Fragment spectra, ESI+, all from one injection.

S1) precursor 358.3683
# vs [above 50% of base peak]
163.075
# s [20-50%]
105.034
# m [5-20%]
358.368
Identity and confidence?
The ion is C22H48NO2+. Observed at 337 s.

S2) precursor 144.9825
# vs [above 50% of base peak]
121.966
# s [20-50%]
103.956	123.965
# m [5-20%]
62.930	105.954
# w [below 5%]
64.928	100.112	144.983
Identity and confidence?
Reads as inorganic or metal-containing ion. (p = 0.80). Observed at 328 s.

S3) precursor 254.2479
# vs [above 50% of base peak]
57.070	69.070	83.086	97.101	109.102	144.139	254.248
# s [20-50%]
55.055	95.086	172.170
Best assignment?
A weak lead: FA 16:1 amide, C16H31NO, [M+H]+. (p = 0.55). Observed at 348 s.
Fragment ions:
254.248 C16H32NO+ (precursor)
172.170 C10H22NO+ loss of C6H10
144.139 C8H18NO+ loss of C8H14
109.102 C8H13+ loss of C8H19NO
97.101 C7H13+ loss of C9H19NO
95.086 C7H11+ loss of C9H21NO
83.086 C6H11+ loss of C10H21NO
69.070 C5H9+ loss of C11H23NO
57.070 C4H9+ loss of C12H23NO
55.055 C4H7+ loss of C12H25NO

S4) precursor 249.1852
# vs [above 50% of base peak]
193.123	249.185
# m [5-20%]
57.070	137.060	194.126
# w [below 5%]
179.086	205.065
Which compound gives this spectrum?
Likely 3',5'-Bis(tert-butyl)-4'-hydroxyacetophenone, CC(=O)c1cc(C(C)(C)C)c(O)c(C(C)(C)C)c1 (C16H24O2, [M+H]+). (p = 0.75). Observed at 326 s.
Fragment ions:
249.185 C16H25O2+ (precursor)
193.123 C12H17O2+ (*c1cc(C(C)=O)cc(C(C)(C)C)c1O)
137.060 C8H9O2+ loss of C8H16
57.070 C4H9+ (*C(C)(C)C)
Structure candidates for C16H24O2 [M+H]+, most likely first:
3',5'-Bis(tert-butyl)-4'-hydroxyacetophenone, CC(=O)c1cc(C(C)(C)C)c(O)c(C(C)(C)C)c1, p=0.75
1-(3,5-ditert-butyl-2-hydroxyphenyl)ethanone, CC(=O)c1cc(C(C)(C)C)cc(C(C)(C)C)c1O, p=0.03
7-tert-butyl-2,2,8-trimethyl-3,4-dihydrochromen-6-ol, Cc1c2c(cc(O)c1C(C)(C)C)CCC(C)(C)O2, p=0.03
other, p=0.19

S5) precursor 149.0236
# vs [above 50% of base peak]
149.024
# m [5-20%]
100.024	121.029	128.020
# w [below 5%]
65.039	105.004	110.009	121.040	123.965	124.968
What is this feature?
The ion is C8H5O3+. Possibly formed in the source. Observed at 343 s.

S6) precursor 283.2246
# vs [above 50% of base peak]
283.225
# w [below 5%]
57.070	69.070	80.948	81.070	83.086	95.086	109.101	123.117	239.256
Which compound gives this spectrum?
Reads as inorganic or metal-containing ion. This scan alone may not settle the call. (p = 0.78). Observed at 345 s.

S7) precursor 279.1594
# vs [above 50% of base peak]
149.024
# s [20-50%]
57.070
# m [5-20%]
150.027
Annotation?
Ion C16H23O4+, likely [M+H]+ of C16H22O4; structure open. Likely class: Benzene and substituted derivatives. (p = 1.00). Observed at 344 s.
Fragment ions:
149.024 C8H5O3+ loss of C8H18O
57.070 C4H9+
Structure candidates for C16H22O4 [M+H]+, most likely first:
Dibutyl phthalate, CCCCOC(=O)c1ccccc1C(=O)OCCCC, p=0.30
Diisobutyl phthalate, CC(C)COC(=O)c1ccccc1C(=O)OCC(C)C, p=0.11
other, p=0.59

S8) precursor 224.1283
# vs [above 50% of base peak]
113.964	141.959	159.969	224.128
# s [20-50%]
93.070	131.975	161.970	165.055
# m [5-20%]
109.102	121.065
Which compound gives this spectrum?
The ion is C12H18NO3+. This scan alone may not settle the call. Much of the strong signal is not assigned to this ion. Observed at 341 s.

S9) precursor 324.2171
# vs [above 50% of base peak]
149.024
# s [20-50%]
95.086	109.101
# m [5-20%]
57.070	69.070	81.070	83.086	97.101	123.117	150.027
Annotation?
Tentative composition C18H30NO4+. (p = 0.88). Observed at 347 s.
Fragment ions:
149.024 C8H5O3+ loss of C10H25NO
123.117 C9H15+
109.101 C8H13+
97.101 C7H13+
95.086 C7H11+
83.086 C6H11+
81.070 C6H9+
69.070 C5H9+
57.070 C4H9+

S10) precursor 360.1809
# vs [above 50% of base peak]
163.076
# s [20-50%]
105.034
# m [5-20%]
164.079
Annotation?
[M+NH4]+ of C20H22O5; best candidate, uncertain: Di(propylene glycol) dibenzoate, CC(COCC(C)OC(=O)c1ccccc1)OC(=O)c1ccccc1. (p = 0.63). Observed at 335 s.
Fragment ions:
163.076 C10H11O2+ loss of C10H15NO3
105.034 C7H5O+
Structure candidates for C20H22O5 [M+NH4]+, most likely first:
Di(propylene glycol) dibenzoate, CC(COCC(C)OC(=O)c1ccccc1)OC(=O)c1ccccc1, p=0.63
2-(2-benzoyloxypropoxy)propyl benzoate, CC(COC(=O)c1ccccc1)OCC(C)OC(=O)c1ccccc1, p=0.14
2-(1-benzoyloxypropan-2-yloxy)propyl benzoate, CC(COC(=O)c1ccccc1)OC(C)COC(=O)c1ccccc1, p=0.06
3-(3-benzoyloxypropoxy)propyl benzoate, O=C(OCCCOCCCOC(=O)c1ccccc1)c1ccccc1, p=0.04
other, p=0.13

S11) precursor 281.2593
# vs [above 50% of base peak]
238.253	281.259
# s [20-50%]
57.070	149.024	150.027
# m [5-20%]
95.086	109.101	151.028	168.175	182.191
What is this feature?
Tentative composition C17H33N2O+. This scan alone may not settle the call. (p = 0.72). Observed at 344 s.
Fragment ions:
281.259 C17H33N2O+ (precursor)
238.253 C16H32N+ loss of HNCO
182.191 C12H24N+ loss of C5H9NO
168.175 C11H22N+ loss of C6H11NO
109.101 C8H13+ loss of C9H20N2O
95.086 C7H11+ loss of C10H22N2O
57.070 C4H9+

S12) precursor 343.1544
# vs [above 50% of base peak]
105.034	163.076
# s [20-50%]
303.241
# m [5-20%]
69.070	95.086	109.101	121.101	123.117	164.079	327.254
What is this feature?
[M+H]+ of C20H22O5; a weak lead is Di(propylene glycol) dibenzoate, CC(COCC(C)OC(=O)c1ccccc1)OC(=O)c1ccccc1 or something close to it. (p = 0.58). Observed at 339 s.
Fragment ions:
163.076 C10H11O2+ loss of C10H12O3
123.117 C9H15+
121.101 C9H13+
109.101 C8H13+
105.034 C7H5O+
95.086 C7H11+
69.070 C5H9+
Structure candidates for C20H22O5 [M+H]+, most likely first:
Di(propylene glycol) dibenzoate, CC(COCC(C)OC(=O)c1ccccc1)OC(=O)c1ccccc1, p=0.43
2-(2-benzoyloxypropoxy)propyl benzoate, CC(COC(=O)c1ccccc1)OCC(C)OC(=O)c1ccccc1, p=0.22
3-(3-benzoyloxypropoxy)propyl benzoate, O=C(OCCCOCCCOC(=O)c1ccccc1)c1ccccc1, p=0.10
other, p=0.25

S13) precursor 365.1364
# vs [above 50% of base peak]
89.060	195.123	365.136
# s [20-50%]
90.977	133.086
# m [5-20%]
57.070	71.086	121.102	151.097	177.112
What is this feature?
Tentative composition C20H22NaO5+. (p = 0.51). Observed at 339 s.
Fragment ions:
365.136 C20H22NaO5+ (precursor)
151.097 C6H15O4+
121.102 C9H13+
71.086 C5H11+
57.070 C4H9+

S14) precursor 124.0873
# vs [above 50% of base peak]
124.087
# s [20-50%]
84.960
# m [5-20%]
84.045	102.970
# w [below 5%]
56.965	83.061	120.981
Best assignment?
Tentative composition C6H10N3+. Possibly formed in the source. Observed at 327 s.

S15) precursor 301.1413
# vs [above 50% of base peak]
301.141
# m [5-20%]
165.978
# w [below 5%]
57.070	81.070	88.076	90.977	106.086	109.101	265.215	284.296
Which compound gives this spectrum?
Tentative composition C16H22NaO4+. This scan alone may not settle the call. Observed at 346 s.

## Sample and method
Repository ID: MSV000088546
